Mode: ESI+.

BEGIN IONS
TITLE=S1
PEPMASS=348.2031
93.0702 124 C7H9+
107.0858 131 C8H11+
119.0856 137 C9H11+
120.0806 160 C8H10N+
121.1015 440 C9H13+
130.0654 132 C9H8N+
135.1161 610 C10H15+
136.0617 723 C5H6N5+
137.0953 165 C7H11N3+•
145.1002 152
153.1260 384
160.0871 954 C9H10N3+ (loss of C8H16N2O3)
161.0952 128 C9H11N3+•
163.1142 358
181.1239 521
188.0774 167 C5H10N5O3+ (loss of C12H16)
195.1388 300 C12H19O2+ (loss of C5H7N5O)
213.1486 999 C12H21O3+ (loss of C5H5N5)
242.1186 207 C15H16NO2+ (loss of C2H10N4O)
288.1276 126
316.1770 371 C16H22N5O2+ (loss of CH4O)
348.2036 592
END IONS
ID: Ion formula probably C17H26N5O3+. The call may need more than this one scan. Estimated probability 0.65. Elutes at 3.8 min.

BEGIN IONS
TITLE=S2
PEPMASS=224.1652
67.0557 43
91.0560 95
93.0707 259 C7H9+ (loss of C6H13NO2)
95.0496 46 C6H7O+ (loss of C7H15NO)
95.0720 44
96.0796 46
105.0457 88
124.1120 999 C8H14N+ (loss of C5H8O2)
125.1165 64
140.1074 161 C8H14NO+ (loss of C5H8O)
224.1643 91 precursor
END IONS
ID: Tentatively Tropigline, CC=C(C)C(=O)OC1CC2CCC(C1)N2C (C13H21NO2, [M+H]+). Class: Tropane alkaloids. Estimated probability 0.58. Elutes at 3.9 min.
Ranked candidates for C13H21NO2 [M+H]+: Tropigline, CC=C(C)C(=O)OC1CC2CCC(C1)N2C, p=58%; CC=C(C)C(=O)OC12CCCC(CC1)N2C, p=5%; none of these, p=37%

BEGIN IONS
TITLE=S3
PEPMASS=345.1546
109.0282 46 C6H5O2+
109.1021 221 C8H13+
127.0391 80 C6H7O3+
135.0802 71 C9H11O+
137.0582 111
137.0965 999 C9H13O+
138.0990 56
144.0842 40
160.0858 78
165.0916 229 C10H13O2+ (loss of C6H12O6)
168.0799 54
173.0697 81
175.0742 68
205.0384 52
251.0820 50
281.0896 47
299.0997 57
326.1615 205
327.1014 82
327.1615 109
END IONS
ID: Ion formula probably C16H25O8+. A better scan would help confirm this. Estimated probability 0.76. Elutes at 3.9 min.

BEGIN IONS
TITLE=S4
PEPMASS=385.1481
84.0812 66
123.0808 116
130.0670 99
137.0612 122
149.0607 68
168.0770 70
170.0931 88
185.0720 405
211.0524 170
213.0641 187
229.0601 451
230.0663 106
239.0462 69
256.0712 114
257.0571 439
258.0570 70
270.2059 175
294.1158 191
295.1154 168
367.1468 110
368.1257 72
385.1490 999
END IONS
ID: Fragments with one fitting formula: 168.0770 C7H10N3O2+, 123.0808 C8H11O+, 84.0812 C5H10N+. Formula: undetermined. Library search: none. Elutes at 3.9 min.

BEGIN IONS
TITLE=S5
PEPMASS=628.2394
124.0395 73 C6H6NO2+
137.0598 498 C8H9O2+
138.0633 42
163.0758 270 C10H11O2+
175.0757 999 C11H11O2+
176.0791 114
268.0824 114 C12H14NO6+
325.1446 116 C20H21O4+
343.1530 54
END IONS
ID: Ion C32H38NO12+, likely [M+H]+ of C32H37NO12; structure open. Estimated probability 0.70. Elutes at 3.9 min.

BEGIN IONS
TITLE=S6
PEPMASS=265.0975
167.0607 94 C11H7N2+ (loss of C5H6O2)
185.0706 127 C11H9N2O+ (loss of C5H4O)
206.0842 999 C14H10N2+•
207.0891 274
219.0914 251 C15H11N2+ (loss of CH2O2)
220.0961 48
235.0866 88 C15H11N2O+ (loss of CH2O)
247.0866 412 C16H11N2O+ (loss of H2O)
248.0923 93
265.0971 961 precursor
END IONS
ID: Likely Perlolyrine, OCc1ccc(-c2nccc3c2[nH]c2ccccc23)o1 (C16H12N2O2, [M+H]+). Estimated probability 0.74. Elutes at 3.9 min.
Ranked candidates for C16H12N2O2 [M+H]+: Perlolyrine, OCc1ccc(-c2nccc3c2[nH]c2ccccc23)o1, p=74%; none of these, p=26%

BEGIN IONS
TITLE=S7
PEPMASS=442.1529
121.0303 190
122.0976 295 C8H12N+
130.0666 60
136.0603 58 C4H10NO4+
175.1487 55 C13H19+
177.0586 56 C7H13O3S+
186.0845 61
187.1121 61 C13H15O+
205.0643 71 C15H9O+
205.1266 54 C10H21O2S+
224.1644 337 C13H22NO2+
229.1250 60
247.1342 65 C15H19O3+ (loss of C5H9NO5S)
261.1323 64 C16H21OS+ (loss of C4H7NO7)
279.0753 65
362.1960 999 C20H28NO5+ (loss of SO3)
363.1992 220
364.2039 59
425.1814 66
439.2369 77
440.2335 115
442.1513 284 precursor
END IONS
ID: Ion C20H28NO8S+, likely [M+H]+ of C20H27NO8S; structure open. Class: Benzene and substituted derivatives. Estimated probability 0.81. Elutes at 4.0 min.

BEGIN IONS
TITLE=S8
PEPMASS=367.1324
130.0670 82
144.0810 256 C10H10N+
156.0807 113 C11H10N+
168.0803 159 C12H10N+ (loss of C5H13NO5S)
169.0878 185
170.0965 225 C12H12N+ (loss of C5H11NO5S)
183.1040 50
212.1437 724 C15H18N+ (loss of C2H5NO5S)
213.1473 141
294.1163 999 C15H20NO3S+ (loss of C2H3NO2)
295.1196 191
296.1145 77
END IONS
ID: Ion formula probably C17H23N2O5S+. Estimated probability 0.69. Elutes at 4.0 min.

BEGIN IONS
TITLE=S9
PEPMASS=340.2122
122.0356 67
123.1173 65 C9H15+
132.0783 58
134.0972 145 C9H12N+
136.1129 96 C9H14N+
137.0600 999 C8H9O2+
138.0640 107
145.0290 94 C9H5O2+ (loss of C9H25NO3)
145.0991 58
146.0618 70
149.0603 62 C9H9O2+ (loss of C9H21NO3)
163.0388 91 C9H7O3+ (loss of C9H23NO2)
166.1251 60
177.0542 104 C10H9O3+ (loss of C8H21NO2)
179.1189 63
230.0789 56
235.0852 134
253.0882 60
287.0564 84
297.0869 78
311.2097 56
338.1262 64
END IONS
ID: Ion formula probably C18H30NO5+. Estimated probability 0.80. Elutes at 4.0 min.

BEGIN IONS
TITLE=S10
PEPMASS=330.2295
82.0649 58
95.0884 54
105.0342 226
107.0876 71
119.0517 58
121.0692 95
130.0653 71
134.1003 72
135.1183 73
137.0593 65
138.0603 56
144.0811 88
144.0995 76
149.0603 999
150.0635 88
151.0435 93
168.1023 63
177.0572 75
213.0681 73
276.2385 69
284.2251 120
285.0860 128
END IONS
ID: Precursor loses CH2O2 to 284.2251. Fragments with one fitting formula: 130.0653 C9H8N+, 82.0649 C5H8N+. Formula: undetermined. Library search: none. Elutes at 4.0 min.

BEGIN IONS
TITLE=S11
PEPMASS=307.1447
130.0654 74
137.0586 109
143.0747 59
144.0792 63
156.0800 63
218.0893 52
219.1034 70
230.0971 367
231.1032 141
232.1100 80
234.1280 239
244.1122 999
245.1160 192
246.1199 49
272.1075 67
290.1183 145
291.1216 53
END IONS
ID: Precursor loses NH3 to 290.1183. Ranked ion formulas (unconfirmed): C19H19N2O2+ (score 0.94, explains 45%). If right, neutral C19H18N2O2, [M+H]+. If C19H19N2O2+: peaks explained: 290.1183 C19H16NO2+, 272.1075 C19H14NO+, 244.1122 C18H14N+, 234.1280 C17H16N+, 230.0971 C17H12N+, 130.0654 C9H8N+. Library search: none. Elutes at 4.2 min.

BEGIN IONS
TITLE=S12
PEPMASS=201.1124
67.0560 103
81.0713 210
82.0705 44
91.0556 107
95.0854 116 C7H11+ (loss of C3H6O4)
99.0798 83 C6H11O+ (loss of C4H6O3)
105.0703 60 C8H9+ (loss of C2H8O4)
107.0859 90 C8H11+ (loss of C2H6O4)
109.0657 80 C7H9O+ (loss of C3H8O3)
109.1012 999 C8H13+ (loss of C2H4O4)
110.1096 46
119.0861 128 C9H11+ (loss of CH6O4)
125.0584 90
131.0865 53
137.0970 894 C9H13O+ (loss of CH2O2 + H2O)
165.0935 44
END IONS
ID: Ion C10H17O4+, likely [M+H]+ of C10H16O4; structure open. Estimated probability 0.73. Elutes at 4.2 min.

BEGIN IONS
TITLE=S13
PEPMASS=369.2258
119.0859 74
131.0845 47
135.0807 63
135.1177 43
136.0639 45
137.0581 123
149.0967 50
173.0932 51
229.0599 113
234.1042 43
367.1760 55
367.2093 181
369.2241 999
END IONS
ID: Fragments with one fitting formula: 149.0967 C10H13O+, 135.1177 C10H15+, 135.0807 C9H11O+, 119.0859 C9H11+. Formula: undetermined. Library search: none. Elutes at 4.4 min.

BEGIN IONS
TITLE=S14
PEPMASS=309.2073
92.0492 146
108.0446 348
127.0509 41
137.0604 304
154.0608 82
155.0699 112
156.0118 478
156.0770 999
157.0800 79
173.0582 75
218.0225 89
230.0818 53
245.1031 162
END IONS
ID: Fragments with one fitting formula: 137.0604 C8H9O2+, 108.0446 C6H6NO+, 92.0492 C6H6N+. Formula: undetermined. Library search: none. Elutes at 4.4 min.

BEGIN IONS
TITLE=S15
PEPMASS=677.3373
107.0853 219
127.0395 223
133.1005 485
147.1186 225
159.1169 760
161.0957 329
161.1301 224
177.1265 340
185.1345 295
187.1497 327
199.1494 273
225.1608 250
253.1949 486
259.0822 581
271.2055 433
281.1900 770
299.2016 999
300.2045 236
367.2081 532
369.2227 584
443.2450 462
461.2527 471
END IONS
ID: Fragments with one fitting formula: 159.1169 C12H15+, 127.0395 C6H7O3+, 107.0853 C8H11+. Formula: undetermined. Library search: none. Elutes at 4.4 min.

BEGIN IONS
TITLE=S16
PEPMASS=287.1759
130.0649 200 C9H8N+ (loss of C8H15NO2)
144.0811 585 C10H10N+ (loss of C7H13NO2)
145.0864 76
153.0193 300
154.0622 79
155.0729 92
156.0791 104
157.0890 80
163.0397 172
167.0738 83
168.0814 999 C12H10N+ (loss of C5H13NO2)
169.0864 175
170.0967 104 C12H12N+ (loss of C5H11NO2)
181.0898 135 C13H11N+•
182.0948 240
210.0938 88
210.1285 382 C15H16N+ (loss of C2H7NO2)
214.1588 411 C15H20N+ (loss of C2H3NO2)
224.1444 300 C16H18N+ (loss of CH5NO2)
228.1400 81
239.1544 113 C16H19N2+ (loss of CH4O2)
270.1487 300 C17H20NO2+ (loss of NH3)
END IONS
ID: [M+H]+ of C17H22N2O2; a weak lead is CCCCCC1NC(C(=O)O)Cc2c1[nH]c1ccccc21 or something close to it. Estimated probability 0.51. Elutes at 4.4 min.
Ranked candidates for C17H22N2O2 [M+H]+: CCCCCC1NC(C(=O)O)Cc2c1[nH]c1ccccc21, p=39%; none of these, p=61%

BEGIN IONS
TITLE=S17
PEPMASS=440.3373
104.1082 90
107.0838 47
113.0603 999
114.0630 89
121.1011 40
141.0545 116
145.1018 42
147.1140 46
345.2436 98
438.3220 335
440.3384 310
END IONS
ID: Ranked ion formulas (unconfirmed): C25H46NO5+ (score 0.80, explains 48%). If C25H46NO5+: main product ions: 345.2436 C22H33O3+, 145.1018 C11H13+, 141.0545 C7H9O3+, 121.1011 C9H13+, 113.0603 C6H9O2+. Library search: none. Elutes at 4.4 min.

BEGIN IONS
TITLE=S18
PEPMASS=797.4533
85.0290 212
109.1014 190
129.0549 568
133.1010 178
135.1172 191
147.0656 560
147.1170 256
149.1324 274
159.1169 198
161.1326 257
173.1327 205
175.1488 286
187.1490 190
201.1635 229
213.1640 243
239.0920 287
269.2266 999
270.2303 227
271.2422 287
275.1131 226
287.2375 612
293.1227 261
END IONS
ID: Fragments with one fitting formula: 173.1327 C13H17+, 161.1326 C12H17+, 159.1169 C12H15+, 149.1324 C11H17+, 147.1170 C11H15+, 147.0656 C6H11O4+, 135.1172 C10H15+, 133.1010 C10H13+, 129.0549 C6H9O3+, 109.1014 C8H13+, 85.0290 C4H5O2+. Formula: undetermined. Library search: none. Elutes at 4.5 min.

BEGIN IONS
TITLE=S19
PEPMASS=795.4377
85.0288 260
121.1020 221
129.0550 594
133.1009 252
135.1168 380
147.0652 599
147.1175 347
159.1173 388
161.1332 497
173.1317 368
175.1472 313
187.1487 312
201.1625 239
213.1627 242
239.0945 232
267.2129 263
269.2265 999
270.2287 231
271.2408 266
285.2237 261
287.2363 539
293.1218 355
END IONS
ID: Fragments with one fitting formula: 161.1332 C12H17+, 159.1173 C12H15+, 147.1175 C11H15+, 135.1168 C10H15+, 133.1009 C10H13+, 129.0550 C6H9O3+, 121.1020 C9H13+, 85.0288 C4H5O2+. Formula: undetermined. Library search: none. Elutes at 4.5 min.

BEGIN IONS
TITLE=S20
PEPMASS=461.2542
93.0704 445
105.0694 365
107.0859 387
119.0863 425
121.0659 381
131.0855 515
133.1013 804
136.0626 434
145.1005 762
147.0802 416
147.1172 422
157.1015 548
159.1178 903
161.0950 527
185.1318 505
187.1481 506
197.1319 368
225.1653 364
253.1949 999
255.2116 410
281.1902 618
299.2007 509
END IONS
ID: Precursor loses C6H10O5 to 299.2007, C6H12O6 to 281.1902. Fragments with one fitting formula: 159.1178 C12H15+, 157.1015 C12H13+, 147.1172 C11H15+, 133.1013 C10H13+, 131.0855 C10H11+, 119.0863 C9H11+, 107.0859 C8H11+, 93.0704 C7H9+. Formula: undetermined. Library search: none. Elutes at 4.5 min.

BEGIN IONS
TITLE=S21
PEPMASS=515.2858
95.0861 475 C7H11+
105.0700 498 C8H9+
107.0860 559 C8H11+
119.0859 554 C9H11+
131.0856 497 C10H11+
133.1012 716 C10H13+
135.0809 374 C9H11O+
135.1168 419 C10H15+
145.1017 725 C11H13+
147.1169 686 C11H15+
157.1016 495 C12H13+
159.1167 999 C12H15+
161.0967 368 C11H13O+
171.1174 435 C13H15+
177.1290 396
185.1311 363
187.1496 632
189.1643 365 C14H21+
203.1807 498 C15H23+
253.1961 679 C19H25+
281.1884 619
299.2010 731
END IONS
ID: Ion formula probably C26H43O10+. Estimated probability 0.68. Elutes at 4.6 min.

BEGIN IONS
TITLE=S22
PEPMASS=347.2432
81.0711 238
91.0552 329 C7H7+
93.0703 484 C7H9+
95.0855 350 C7H11+
97.1019 239 C7H13+
107.0855 341 C8H11+
119.0854 333 C9H11+
121.1015 919 C9H13+
125.0964 510 C8H13O+
129.0921 326 C7H13O2+
131.0847 267
133.1006 413 C10H13+
139.1119 999 C9H15O+
145.1013 283 C11H13+
147.1169 469 C11H15+
149.0968 434 C10H13O+ (loss of C8H22O5)
185.1183 345 C10H17O3+ (loss of C8H18O3)
203.1289 319 C10H19O4+ (loss of C8H16O2)
223.1335 322
237.1484 231
275.2004 858 C18H27O2+ (loss of H8O4)
293.2120 503 C18H29O3+ (loss of 3 H2O)
END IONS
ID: A weak lead: FA 18:1;O4, C18H34O6, [M+H]+. Estimated probability 0.64. Elutes at 4.6 min.

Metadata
Source given for the study: food metagenome
MS platform: maXis
Preparation in this study: Standard ethanol extraction; C18 reversed-phase UHPLC; Bruker maXis Impact Q-TOF, positive polarity LC-MS/MS.
Extract: ethanol
Method: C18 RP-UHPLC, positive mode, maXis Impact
Material: grape
Title: GFOP - Food - Plate12 fruit vegetable
